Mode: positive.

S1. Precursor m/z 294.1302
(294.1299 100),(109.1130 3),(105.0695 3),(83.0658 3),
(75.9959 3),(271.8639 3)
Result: Ion formula C13H21NNaO5+; adduct and structure open. This ion alone may not settle the call. RT = 2.5 min CE 35.

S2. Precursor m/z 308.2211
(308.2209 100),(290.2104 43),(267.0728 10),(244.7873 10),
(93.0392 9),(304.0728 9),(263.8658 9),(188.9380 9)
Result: Ion formula C18H30NO3+; adduct and structure open. The spectrum may be mixed. RT = 2.6 min CE 35.

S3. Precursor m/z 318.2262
(76.0390 100) [C2H6NO2+],(125.0704 55),(88.0752 48) [C4H10NO+],(282.2056 45) [C16H28NO3+ loss of 2 H2O],
(189.1623 36) [C14H21+ loss of C2H11NO5],(81.0694 35) [C6H9+],(67.0538 34) [C5H7+],(109.1007 28) [C8H13+],
(95.0853 26) [C7H11+],(310.1227 26)
Result: C16H32NO5+; most likely C16H31NO5 as [M+H]+. No structure assigned. This scan alone may not settle the call. RT = 2.7 min CE 35.

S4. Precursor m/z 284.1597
(181.1329 100) [C10H17N2O+ loss of C3H5NO3],(153.1380 43) [C9H17N2+ loss of C4H5NO4],(125.0704 34) [C6H9N2O+ loss of C7H13NO3],(113.0703 32) [C5H9N2O+ loss of C8H13NO3],
(69.0695 18) [C5H9+],(153.0652 17) [C7H9N2O2+ loss of C6H13NO2],(284.1600 14) [C13H22N3O4+ (precursor)],(70.0647 13) [C4H8N+],
(73.0277 13) [C3H5O2+],(88.0755 12) [C4H10NO+ loss of C9H12N2O3]
Result: Ion formula probably C13H22N3O4+. This ion alone may not settle the call. RT = 2.5 min CE 35.

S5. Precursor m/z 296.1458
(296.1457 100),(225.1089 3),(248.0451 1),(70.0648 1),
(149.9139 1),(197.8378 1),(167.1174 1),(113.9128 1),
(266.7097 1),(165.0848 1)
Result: Ion formula probably C13H23NNaO5+. This ion alone may not settle the call. RT = 2.7 min CE 35.

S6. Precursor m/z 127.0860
(113.0339 100),(82.0646 82) [C5H8N+ loss of CH3NO],(85.0755 55) [C4H9N2+ loss of C2H2O],(55.0539 23) [C4H7+ loss of C2H4N2O],
(127.0860 19) [C6H11N2O+ (precursor)],(54.0335 13) [C3H4N+ loss of C3H7NO],(81.0331 12) [C5H5O+ loss of CH6N2],(95.0235 9),
(109.0278 9),(109.0756 8) [C6H9N2+ loss of H2O]
Result: C6H11N2O+; most likely C6H10N2O as [M+H]+. No structure assigned. RT = 2.5 min CE 35.

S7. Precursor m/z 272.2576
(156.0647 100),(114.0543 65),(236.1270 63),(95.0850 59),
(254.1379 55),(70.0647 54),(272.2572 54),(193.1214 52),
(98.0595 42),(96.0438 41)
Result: Ion formula C16H34NO2+; adduct and structure open. This scan alone may not settle the call. The spectrum may be mixed. RT = 2.8 min CE 35.

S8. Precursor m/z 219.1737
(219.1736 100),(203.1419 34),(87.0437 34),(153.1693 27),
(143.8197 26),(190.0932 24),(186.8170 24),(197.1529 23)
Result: Ion formula probably C15H23O+. Much of the strong signal is not assigned to this ion. RT = 2.7 min CE 35.

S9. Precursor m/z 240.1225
(142.0492 100) [C6H8NO3+ loss of C6H10O],(240.1222 24) [C12H18NO4+ (precursor)],(114.0908 17) [C6H12NO+ loss of C6H6O3],(159.0509 16),
(55.9530 16),(186.2225 15),(58.0649 14) [C3H8N+ loss of C9H10O4]
Result: Likely Dihydroisoflavipucine, Cc1cc2c(c(=O)[nH]1)OC(C(O)CC(C)C)O2 (C12H17NO4, [M+H]+). RT = 2.5 min CE 35.
Candidates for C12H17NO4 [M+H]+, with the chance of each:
  Dihydroisoflavipucine, Cc1cc2c(c(=O)[nH]1)OC(C(O)CC(C)C)O2: 0.82
  none of these: 0.18

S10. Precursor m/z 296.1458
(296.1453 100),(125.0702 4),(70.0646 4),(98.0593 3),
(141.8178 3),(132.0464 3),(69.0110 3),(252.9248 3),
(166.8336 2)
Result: Ion formula probably C13H23NNaO5+. This ion alone may not settle the call. RT = 2.7 min CE 35.

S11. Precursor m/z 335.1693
(120.0802 100) [C8H10N+],(335.1688 70) [C16H23N4O4+ (precursor)],(160.8034 45),(119.9675 45)
Result: C16H23N4O4+; most likely C16H22N4O4 as [M+H]+. No structure assigned. This scan alone may not settle the call. RT = 2.7 min CE 35.

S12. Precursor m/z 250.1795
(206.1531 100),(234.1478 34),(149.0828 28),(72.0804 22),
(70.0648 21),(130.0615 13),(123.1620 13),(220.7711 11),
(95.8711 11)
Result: No formula scored well. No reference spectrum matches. The spectrum may be mixed. RT = 2.8 min CE 35.

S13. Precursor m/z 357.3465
(296.2939 100) [C19H38NO+ loss of C2H7NO],(98.0595 89) [C5H8NO+],(197.0913 60),(126.0543 51),
(169.0963 38),(161.0912 37),(141.0653 32),(86.0960 27) [C5H12N+],
(104.0701 25) [C4H10NO2+],(254.1127 19)
Result: Ion formula probably C21H45N2O2+. This scan alone may not settle the call. The spectrum may be mixed. RT = 2.7 min CE 35.
Candidates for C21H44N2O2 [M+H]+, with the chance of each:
  3-(hexadecanoylamino)-N,N-dimethylpropan-1-amine oxide, CCCCCCCCCCCCCCCC(=O)NCCC[N+](C)(C)[O-]: 0.12
  none of these: 0.88

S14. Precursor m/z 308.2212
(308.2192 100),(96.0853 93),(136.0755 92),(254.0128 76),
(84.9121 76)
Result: Ion formula probably C18H30NO3+. The spectrum may be mixed. RT = 2.7 min CE 35.

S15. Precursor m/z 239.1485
(81.0695 100) [C6H9+ loss of C4H14O6],(76.0389 76),(105.0693 41) [C8H9+ loss of C2H14O6],(147.1164 39),
(67.0539 39) [C5H7+ loss of C5H16O6],(79.0538 30) [C6H7+ loss of C4H16O6],(119.0854 24) [C9H11+ loss of CH12O6],(81.8857 22),
(195.1222 22) [C8H19O5+ loss of C2H4O],(161.0949 21)
Result: Ion formula probably C10H23O6+. This ion alone may not settle the call. RT = 2.5 min CE 35.

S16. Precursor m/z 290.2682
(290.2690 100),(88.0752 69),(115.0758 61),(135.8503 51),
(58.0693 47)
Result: Ion formula C16H36NO3+; adduct and structure open. RT = 2.7 min CE 35.

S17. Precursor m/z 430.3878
(311.2932 100) [C20H39O2+ loss of C5H13NO2],(430.3881 45) [C25H52NO4+ (precursor)],(87.0436 6) [C4H7O2+],(86.0958 4) [C5H12N+],
(89.0594 3),(324.2652 3),(133.0850 3),(152.0850 3),
(146.8371 3),(120.1113 3)
Result: Ion formula probably C25H52NO4+. RT = 2.5 min CE 35.

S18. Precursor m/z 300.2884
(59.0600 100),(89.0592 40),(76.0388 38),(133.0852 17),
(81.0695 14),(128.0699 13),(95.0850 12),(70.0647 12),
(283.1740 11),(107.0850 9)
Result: Ion formula C18H38NO2+; adduct and structure open. This scan alone may not settle the call. The spectrum may be mixed. RT = 2.7 min CE 35.

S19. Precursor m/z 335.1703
(335.1701 100) [C16H23N4O4+ (precursor)],(208.1068 50) [C10H14N3O2+ loss of C6H9NO2],(236.1022 48) [C11H14N3O3+ loss of C5H9NO],(210.1226 34) [C10H16N3O2+ loss of C6H7NO2],
(72.0804 33) [C4H10N+],(151.0859 25) [C8H11N2O+ loss of C8H12N2O3],(174.8498 23),(110.1435 23),
(97.8561 22),(182.1374 22)
Result: Ion formula probably C16H23N4O4+. RT = 2.6 min CE 35.
Candidates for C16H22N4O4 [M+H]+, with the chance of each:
  CC(C)C(N)C(=O)N1CCCC1C(=O)Nc1ccc([N+](=O)[O-])cc1: 0.11
  none of these: 0.89

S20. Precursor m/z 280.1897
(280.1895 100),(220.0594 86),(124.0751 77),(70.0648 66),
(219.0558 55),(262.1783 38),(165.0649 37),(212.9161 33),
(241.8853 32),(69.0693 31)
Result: Ion formula probably C16H26NO3+. The spectrum may be mixed. RT = 2.8 min CE 35.

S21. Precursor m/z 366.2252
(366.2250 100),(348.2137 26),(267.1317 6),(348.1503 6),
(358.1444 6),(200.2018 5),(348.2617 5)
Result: Ion formula probably C18H33NNaO5+. This ion alone may not settle the call. RT = 2.5 min CE 35.

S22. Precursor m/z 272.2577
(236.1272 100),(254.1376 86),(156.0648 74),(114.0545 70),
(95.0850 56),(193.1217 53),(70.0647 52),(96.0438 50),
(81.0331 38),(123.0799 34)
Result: Ion formula C16H34NO2+; adduct and structure open. This scan alone may not settle the call. The spectrum may be mixed. RT = 2.8 min CE 35.

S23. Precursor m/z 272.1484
(138.0542 100) [C7H8NO2+ loss of C6H14O3],(213.1112 78) [C11H17O4+ loss of C2H5NO],(156.0649 56) [C7H10NO3+ loss of C6H12O2],(257.0909 49),
(126.0543 38) [C6H8NO2+ loss of C7H14O3],(229.0964 35),(86.0960 35) [C5H12N+ loss of C8H10O5],(144.0649 28) [C6H10NO3+ loss of C7H12O2],
(95.0850 24) [C7H11+ loss of C6H11NO5],(256.1523 23)
Result: Ion formula C13H22NO5+; adduct and structure open. This scan alone may not settle the call. RT = 2.8 min CE 35.

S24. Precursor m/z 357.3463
(296.2934 100) [C19H38NO+ loss of C2H7NO],(70.0648 54) [C4H8N+],(72.0805 54) [C4H10N+],(86.0959 30) [C5H12N+],
(99.0547 28) [C4H7N2O+],(324.0510 28),(109.8782 26),(168.9459 26),
(303.9450 24),(69.9218 23)
Result: Ion formula probably C21H45N2O2+. RT = 2.7 min CE 35.
Candidates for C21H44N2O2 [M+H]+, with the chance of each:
  3-(hexadecanoylamino)-N,N-dimethylpropan-1-amine oxide, CCCCCCCCCCCCCCCC(=O)NCCC[N+](C)(C)[O-]: 0.20
  none of these: 0.80

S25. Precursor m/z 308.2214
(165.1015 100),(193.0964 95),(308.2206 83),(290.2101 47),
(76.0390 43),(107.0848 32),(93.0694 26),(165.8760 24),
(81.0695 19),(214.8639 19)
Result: Mass differences fit H2O to 290.2101. No formula scored well. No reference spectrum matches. The spectrum may be mixed. RT = 2.5 min CE 35.

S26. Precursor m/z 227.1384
(72.0804 100) [C4H10N+ loss of C7H9NO3],(70.0648 54) [C4H8N+ loss of C7H11NO3],(98.0596 52) [C5H8NO+ loss of C6H11NO2],(227.1384 50) [C11H19N2O3+ (precursor)],
(100.1117 40) [C6H14N+ loss of C5H5NO3],(86.0597 21) [C4H8NO+ loss of C7H11NO2],(86.0960 21) [C5H12N+ loss of C6H7NO3],(55.0540 19) [C4H7+ loss of C7H12N2O3],
(96.0438 17) [C5H6NO+ loss of C6H13NO2],(68.0491 15) [C4H6N+ loss of C7H13NO3]
Result: C11H19N2O3+; most likely C11H18N2O3 as [M+H]+. No structure assigned. Likely class: Carboxylic acids and derivatives. The spectrum may be mixed. RT = 2.5 min CE 35.

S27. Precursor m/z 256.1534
(89.0592 100) [C4H9O2+ loss of C9H13NO2],(133.0853 77) [C6H13O3+ loss of C7H9NO],(239.1481 51),(70.0647 27) [C4H8N+ loss of C9H14O4],
(139.0860 25),(72.0804 22) [C4H10N+ loss of C9H12O4],(68.0491 17) [C4H6N+ loss of C9H16O4],(115.0860 12),
(213.1114 11) [C11H17O4+ loss of C2H5N],(138.0546 10) [C7H8NO2+ loss of C6H14O2]
Result: Ion formula C13H22NO4+; adduct and structure open. This scan alone may not settle the call. The spectrum may be mixed. RT = 2.7 min CE 35.

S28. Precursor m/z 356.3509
(70.0648 100) [C4H8N+],(129.1017 35),(72.0803 30) [C4H10N+],(86.0960 15) [C5H12N+],
(188.7791 12),(279.9803 12),(183.7859 11),(80.0147 11),
(87.0775 11),(93.0956 10)
Result: C22H46NO2+; most likely C22H45NO2 as [M+H]+. No structure assigned. Likely class: Fatty Acyls. RT = 2.5 min CE 35.

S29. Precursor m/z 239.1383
(89.0593 100),(70.0648 31) [C4H8N+ loss of C8H11NO3],(133.0854 28),(112.0751 18) [C6H10NO+ loss of C6H9NO2],
(210.1694 14),(94.9921 12)
Result: Ion formula probably C12H19N2O3+. The spectrum may be mixed. RT = 2.8 min CE 35.

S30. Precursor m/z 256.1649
(70.0647 100) [C4H8N+ loss of C8H14N2O3],(115.0860 71) [C5H11N2O+ loss of C7H11NO2],(138.0543 19) [C7H8NO2+ loss of C5H14N2O],(89.0592 18),
(213.1113 18),(133.0853 17),(72.0804 15) [C4H10N+ loss of C8H12N2O3],(156.0650 12) [C7H10NO3+ loss of C5H12N2],
(139.0861 12) [C7H11N2O+ loss of C5H11NO2],(140.0336 9) [C6H6NO3+ loss of C6H16N2]
Result: C12H22N3O3+; most likely C12H21N3O3 as [M+H]+. No structure assigned. Likely class: Carboxylic acids and derivatives. This scan alone may not settle the call. The spectrum may be mixed. RT = 2.7 min CE 35.

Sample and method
Source: Homo sapiens
Acquired on: Obitrap ID-X Tribrid
Material: tibial bone
Method: HILIC, positive ESI, metabolomics
Clinical group: deceased body donor
Time: 834 days post-mortem
Decomposition stage: Skeletonised
Study: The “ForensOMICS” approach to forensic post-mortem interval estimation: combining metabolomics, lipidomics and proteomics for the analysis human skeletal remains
